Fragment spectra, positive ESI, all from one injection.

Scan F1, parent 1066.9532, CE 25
81.0703 → 34 [C6H9+], 93.0701 → 21 [C7H9+], 95.0858 → 57 [C7H11+], 107.0857 → 25 [C8H11+], 109.1013 → 26 [C8H13+], 119.0856 → 34 [C9H11+], 121.1012 → 46 [C9H13+], 123.1168 → 22 [C9H15+], 133.1010 → 22 [C10H13+], 137.1322 → 36 [C10H17+], 159.1165 → 66 [C12H15+], 177.1634 → 100 [C13H21+], 189.1635 → 22 [C14H21+], 269.2256 → 59, 347.2722 → 25, 537.4447 → 29, 599.5026 → 53 [C39H67O4+], 769.7057 → 77 [C51H93O4+]
Call: Tentative composition C72H124NO4+. This ion alone may not settle the call. Estimated probability 0.61. Retention time: 17.8 min.

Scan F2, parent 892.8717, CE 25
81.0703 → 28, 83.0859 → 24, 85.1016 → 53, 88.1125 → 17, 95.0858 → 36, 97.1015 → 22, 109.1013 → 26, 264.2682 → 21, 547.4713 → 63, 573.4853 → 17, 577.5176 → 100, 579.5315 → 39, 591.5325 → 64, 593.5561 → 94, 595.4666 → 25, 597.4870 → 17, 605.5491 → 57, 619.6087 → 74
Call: Composition C57H114NO5+; not identified further. A better scan would help confirm this. Retention time: 17.8 min.

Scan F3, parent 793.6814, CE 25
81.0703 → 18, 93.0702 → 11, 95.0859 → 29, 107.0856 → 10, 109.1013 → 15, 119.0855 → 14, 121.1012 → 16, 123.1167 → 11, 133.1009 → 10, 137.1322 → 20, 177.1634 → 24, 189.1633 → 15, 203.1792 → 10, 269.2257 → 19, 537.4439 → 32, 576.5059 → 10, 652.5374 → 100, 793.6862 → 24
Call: Low-mass fragments fit 137.1322 C10H17+, 133.1009 C10H13+, 123.1167 C9H15+, 121.1012 C9H13+, 119.0855 C9H11+, 109.1013 C8H13+, 107.0856 C8H11+, 95.0859 C7H11+, 93.0702 C7H9+, 81.0703 C6H9+. No confident formula. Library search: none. Retention time: 17.8 min.

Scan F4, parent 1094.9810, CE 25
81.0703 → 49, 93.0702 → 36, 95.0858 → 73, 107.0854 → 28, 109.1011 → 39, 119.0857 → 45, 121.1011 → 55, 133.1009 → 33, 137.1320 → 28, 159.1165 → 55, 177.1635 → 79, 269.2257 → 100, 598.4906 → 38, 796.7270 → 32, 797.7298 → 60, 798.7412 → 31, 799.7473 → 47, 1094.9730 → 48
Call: Low-mass fragments fit 159.1165 C12H15+, 133.1009 C10H13+, 121.1011 C9H13+, 119.0857 C9H11+, 109.1011 C8H13+, 107.0854 C8H11+, 95.0858 C7H11+, 93.0702 C7H9+, 81.0703 C6H9+. No confident formula. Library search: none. Retention time: 17.8 min.

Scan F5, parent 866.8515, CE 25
81.0704 → 13 [C6H9+], 83.0859 → 10 [C6H11+], 85.1017 → 33 [C6H13+], 95.0859 → 18 [C7H11+], 97.1014 → 10 [C7H13+], 109.1014 → 10 [C8H13+], 123.1168 → 9 [C9H15+], 239.2372 → 7 [C16H31O+], 264.2684 → 13 [C18H34N+], 521.4576 → 9, 551.5020 → 22, 565.5548 → 33 [C37H73O3+], 566.5200 → 14, 567.5212 → 15, 578.5192 → 17, 579.5304 → 49, 592.5337 → 11, 593.5894 → 100 [C39H77O3+]
Call: Tentative composition C55H112NO5+. Retention time: 17.9 min.

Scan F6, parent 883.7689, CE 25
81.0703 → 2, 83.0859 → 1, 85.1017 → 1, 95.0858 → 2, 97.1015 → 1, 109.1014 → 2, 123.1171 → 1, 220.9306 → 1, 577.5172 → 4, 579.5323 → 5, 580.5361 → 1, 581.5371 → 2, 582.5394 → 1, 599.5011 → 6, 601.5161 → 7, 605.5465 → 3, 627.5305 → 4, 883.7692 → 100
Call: Low-mass fragments fit 123.1171 C9H15+, 109.1014 C8H13+, 97.1015 C7H13+, 95.0858 C7H11+, 85.1017 C6H13+, 83.0859 C6H11+, 81.0703 C6H9+. No confident formula. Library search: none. Retention time: 17.9 min.

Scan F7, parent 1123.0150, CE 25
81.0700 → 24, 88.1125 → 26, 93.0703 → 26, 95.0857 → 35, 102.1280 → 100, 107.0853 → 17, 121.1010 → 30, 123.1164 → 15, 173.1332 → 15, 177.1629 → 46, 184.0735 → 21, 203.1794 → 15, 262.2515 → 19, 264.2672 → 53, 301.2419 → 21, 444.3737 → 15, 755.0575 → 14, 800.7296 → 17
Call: Tentative composition C73H134NO6+. What was isolated is the M+2 isotope of that ion. Estimated probability 0.51. Retention time: 17.9 min.

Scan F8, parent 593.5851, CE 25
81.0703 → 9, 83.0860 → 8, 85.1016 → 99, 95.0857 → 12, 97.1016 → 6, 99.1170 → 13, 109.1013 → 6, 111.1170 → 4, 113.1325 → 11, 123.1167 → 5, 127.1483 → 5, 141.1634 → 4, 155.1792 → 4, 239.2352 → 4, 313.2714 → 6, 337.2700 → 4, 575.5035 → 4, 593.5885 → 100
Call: Formula candidates: C39H77O3+ (score 0.87, explains 78%). The first would be C39H76O3 as [M+H]+. Assuming C39H77O3+: fragments: 155.1792 C11H23+, 127.1483 C9H19+, 123.1167 C9H15+, 113.1325 C8H17+, 109.1013 C8H13+, 99.1170 C7H15+, 97.1016 C7H13+, 95.0857 C7H11+, 85.1016 C6H13+, 83.0860 C6H11+, 81.0703 C6H9+. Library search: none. Retention time: 18.0 min.

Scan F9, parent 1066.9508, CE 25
81.0704 → 9 [C6H9+], 93.0702 → 52 [C7H9+], 95.0858 → 25 [C7H11+], 107.0857 → 13 [C8H11+], 109.1013 → 11 [C8H13+], 119.0856 → 16 [C9H11+], 121.1012 → 34 [C9H13+], 133.1010 → 13 [C10H13+], 137.1322 → 17 [C10H17+], 171.1162 → 9 [C13H15+], 177.1634 → 89 [C13H21+], 189.1634 → 14 [C14H21+], 203.1792 → 8 [C15H23+], 215.1790 → 11 [C16H23+], 347.2725 → 8 [C26H35+], 444.3741 → 100 [C33H48+•], 537.4447 → 10, 793.6849 → 9 [C56H89O2+]
Call: Tentative composition C72H124NO4+. This ion alone may not settle the call. Estimated probability 0.71. Retention time: 18.0 min.

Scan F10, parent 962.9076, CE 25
85.1017 → 3, 88.1124 → 2, 102.1279 → 100, 103.1312 → 3, 577.5178 → 8 [C37H69O4+], 661.6116 → 2, 663.6286 → 8 [C43H83O4+], 689.6422 → 8
Call: Tentative composition C61H120NO6+. Estimated probability 0.85. Retention time: 18.0 min.

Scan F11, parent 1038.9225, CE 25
81.0704 → 11 [C6H9+], 95.0858 → 31 [C7H11+], 107.0857 → 16 [C8H11+], 109.1012 → 13 [C8H13+], 119.0855 → 17 [C9H11+], 121.1011 → 39 [C9H13+], 123.1168 → 10 [C9H15+], 133.1011 → 11 [C10H13+], 137.1324 → 21 [C10H17+], 145.1008 → 16 [C11H13+], 147.1163 → 11 [C11H15+], 175.1476 → 14 [C13H19+], 177.1634 → 100 [C13H21+], 185.1317 → 12, 189.1636 → 12 [C14H21+], 321.2568 → 20 [C19H38KO+], 347.2720 → 17 [C21H40KO+], 537.4446 → 15
Call: Tentative composition C65H125KNO5+. This ion alone may not settle the call. Estimated probability 0.87. Retention time: 18.0 min.

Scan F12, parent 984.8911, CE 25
81.0704 → 2, 85.1016 → 4 [C6H13+], 88.1123 → 3, 102.1280 → 100, 103.1312 → 4, 301.2092 → 3, 601.5187 → 2, 663.6654 → 3, 685.6115 → 3, 687.6258 → 4
Call: Tentative composition C63H118NO6+. Estimated probability 0.86. Retention time: 18.0 min.

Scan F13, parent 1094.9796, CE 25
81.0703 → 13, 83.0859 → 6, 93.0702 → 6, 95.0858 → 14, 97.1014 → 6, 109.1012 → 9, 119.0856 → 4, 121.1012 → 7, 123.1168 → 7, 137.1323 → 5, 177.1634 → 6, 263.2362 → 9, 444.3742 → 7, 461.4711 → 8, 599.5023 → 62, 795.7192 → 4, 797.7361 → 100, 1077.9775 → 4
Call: Low-mass fragments fit 123.1168 C9H15+, 121.1012 C9H13+, 109.1012 C8H13+, 97.1014 C7H13+, 95.0858 C7H11+, 93.0702 C7H9+, 83.0859 C6H11+, 81.0703 C6H9+. No confident formula. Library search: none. Retention time: 18.0 min.

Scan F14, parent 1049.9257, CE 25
81.0704 → 12 [C6H9+], 93.0702 → 11 [C7H9+], 95.0859 → 33 [C7H11+], 107.0857 → 16 [C8H11+], 109.1013 → 15 [C8H13+], 119.0855 → 13 [C9H11+], 121.1012 → 37 [C9H13+], 123.1168 → 11 [C9H15+], 133.1011 → 12 [C10H13+], 137.1323 → 19 [C10H17+], 171.1165 → 24 [C13H15+], 175.1477 → 11 [C13H19+], 177.1635 → 100 [C13H21+], 189.1635 → 15 [C14H21+], 347.2725 → 13, 537.4451 → 22, 793.6848 → 31 [C56H89O2+], 1049.9270 → 16 [precursor]
Call: Tentative composition C72H121O4+. This ion alone may not settle the call. Estimated probability 0.73. Retention time: 18.0 min.

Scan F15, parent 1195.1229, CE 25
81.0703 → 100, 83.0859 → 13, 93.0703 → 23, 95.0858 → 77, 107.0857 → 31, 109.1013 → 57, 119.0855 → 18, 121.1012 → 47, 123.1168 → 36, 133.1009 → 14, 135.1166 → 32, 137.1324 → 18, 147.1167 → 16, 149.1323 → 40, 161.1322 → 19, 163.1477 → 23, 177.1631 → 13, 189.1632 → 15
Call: Low-mass fragments fit 161.1322 C12H17+, 149.1323 C11H17+, 147.1167 C11H15+, 137.1324 C10H17+, 135.1166 C10H15+, 133.1009 C10H13+, 123.1168 C9H15+, 121.1012 C9H13+, 119.0855 C9H11+, 109.1013 C8H13+, 107.0857 C8H11+, 95.0858 C7H11+, 93.0703 C7H9+, 83.0859 C6H11+, 81.0703 C6H9+. No confident formula. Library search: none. Retention time: 18.0 min.

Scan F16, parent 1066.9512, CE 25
93.0702 → 41 [C7H9+], 95.0859 → 32 [C7H11+], 107.0857 → 17 [C8H11+], 109.1013 → 14 [C8H13+], 119.0856 → 25 [C9H11+], 121.1012 → 41 [C9H13+], 133.1011 → 16 [C10H13+], 137.1323 → 21 [C10H17+], 145.1010 → 18 [C11H13+], 147.1166 → 12 [C11H15+], 175.1478 → 12 [C13H19+], 177.1635 → 100 [C13H21+], 189.1634 → 16 [C14H21+], 203.1791 → 13 [C15H23+], 321.2570 → 14 [C24H33+], 347.2725 → 15 [C26H35+], 444.3743 → 76 [C33H48+•], 537.4454 → 15
Call: Tentative composition C72H124NO4+. This ion alone may not settle the call. Estimated probability 0.68. Retention time: 18.1 min.

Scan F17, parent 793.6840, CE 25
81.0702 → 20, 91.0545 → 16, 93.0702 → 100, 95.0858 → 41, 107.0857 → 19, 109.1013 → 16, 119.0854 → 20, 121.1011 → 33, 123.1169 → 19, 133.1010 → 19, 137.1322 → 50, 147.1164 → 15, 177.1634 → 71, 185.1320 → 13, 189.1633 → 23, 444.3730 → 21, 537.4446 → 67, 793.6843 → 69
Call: Low-mass fragments fit 137.1322 C10H17+, 133.1010 C10H13+, 123.1169 C9H15+, 121.1011 C9H13+, 119.0854 C9H11+, 109.1013 C8H13+, 107.0857 C8H11+, 95.0858 C7H11+, 93.0702 C7H9+, 91.0545 C7H7+, 81.0702 C6H9+. No confident formula. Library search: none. Retention time: 18.1 min.

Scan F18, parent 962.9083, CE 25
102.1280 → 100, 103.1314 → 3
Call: Tentative composition C61H120NO6+. Estimated probability 0.85. Retention time: 18.1 min.

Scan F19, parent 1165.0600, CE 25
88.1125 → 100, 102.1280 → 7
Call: Low-mass fragments fit 102.1280 C6H16N+, 88.1125 C5H14N+. No confident formula. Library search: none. Retention time: 18.1 min.

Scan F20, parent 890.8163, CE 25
81.0703 → 24 [C6H9+], 83.0859 → 25 [C6H11+], 88.1125 → 19, 95.0858 → 29 [C7H11+], 97.1014 → 26 [C7H13+], 109.1013 → 22 [C8H13+], 123.1168 → 14 [C9H15+], 265.2519 → 13, 311.2935 → 34, 575.5009 → 38, 577.5176 → 50, 589.5164 → 42, 591.5316 → 100, 593.5492 → 65 [C38H73O4+], 603.5333 → 72 [C39H71O4+], 606.6190 → 24 [C40H80NO2+], 617.5441 → 58, 619.6418 → 19 [C42H83O2+]
Call: Composition C56H108NO6+; not identified further. Class: Glycerolipids. Estimated probability 1.00. Retention time: 18.1 min.

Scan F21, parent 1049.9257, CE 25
95.0858 → 33 [C7H11+], 107.0856 → 16 [C8H11+], 109.1013 → 15 [C8H13+], 119.0855 → 23 [C9H11+], 121.1011 → 39 [C9H13+], 133.1010 → 17 [C10H13+], 137.1322 → 29 [C10H17+], 147.1165 → 14 [C11H15+], 171.1164 → 29 [C13H15+], 175.1478 → 14 [C13H19+], 177.1634 → 100 [C13H21+], 185.1322 → 15 [C14H17+], 189.1634 → 18 [C14H21+], 215.1790 → 13 [C16H23+], 321.2568 → 21, 347.2726 → 19 [C26H35+], 537.4443 → 22, 793.6843 → 28 [C56H89O2+]
Call: Tentative composition C72H121O4+. This ion alone may not settle the call. Estimated probability 0.70. Retention time: 18.1 min.

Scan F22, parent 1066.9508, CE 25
81.0703 → 12 [C6H9+], 95.0858 → 27 [C7H11+], 107.0856 → 15 [C8H11+], 109.1013 → 14 [C8H13+], 119.0855 → 16 [C9H11+], 121.1011 → 38 [C9H13+], 123.1168 → 10 [C9H15+], 133.1012 → 13 [C10H13+], 137.1323 → 20 [C10H17+], 145.1010 → 18 [C11H13+], 147.1167 → 10 [C11H15+], 177.1634 → 100 [C13H21+], 189.1635 → 12 [C14H21+], 269.2255 → 10, 321.2568 → 15, 347.2727 → 17 [C26H35+], 537.4442 → 15, 793.6826 → 13
Call: Tentative composition C72H124NO4+. This ion alone may not settle the call. Estimated probability 0.70. Retention time: 18.2 min.

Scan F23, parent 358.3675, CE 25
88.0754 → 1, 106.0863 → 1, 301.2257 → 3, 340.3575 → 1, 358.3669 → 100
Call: Composition C22H48NO2+; not identified further. Retention time: 18.2 min.

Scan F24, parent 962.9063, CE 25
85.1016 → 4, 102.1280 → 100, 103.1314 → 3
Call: Tentative composition C61H120NO6+. Estimated probability 0.85. Retention time: 18.2 min.

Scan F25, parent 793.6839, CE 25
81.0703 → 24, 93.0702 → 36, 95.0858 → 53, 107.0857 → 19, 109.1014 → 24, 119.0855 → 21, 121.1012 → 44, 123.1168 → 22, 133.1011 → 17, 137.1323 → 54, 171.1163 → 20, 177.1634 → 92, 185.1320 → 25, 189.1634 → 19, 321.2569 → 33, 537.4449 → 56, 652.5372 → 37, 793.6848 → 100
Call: Low-mass fragments fit 137.1323 C10H17+, 133.1011 C10H13+, 123.1168 C9H15+, 121.1012 C9H13+, 119.0855 C9H11+, 109.1014 C8H13+, 107.0857 C8H11+, 95.0858 C7H11+, 93.0702 C7H9+, 81.0703 C6H9+. No confident formula. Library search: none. Retention time: 18.2 min.

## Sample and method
Instrument: Thermo Q Exactive Plus Orbitrap
Sample: run type: pooled QC; method: positive mode, reversed phase C18; material: Liver; chromatography: Reversed phase; ACQUITY UPLC CSH C18 (100 x 2.1mm,1.7um)
Project: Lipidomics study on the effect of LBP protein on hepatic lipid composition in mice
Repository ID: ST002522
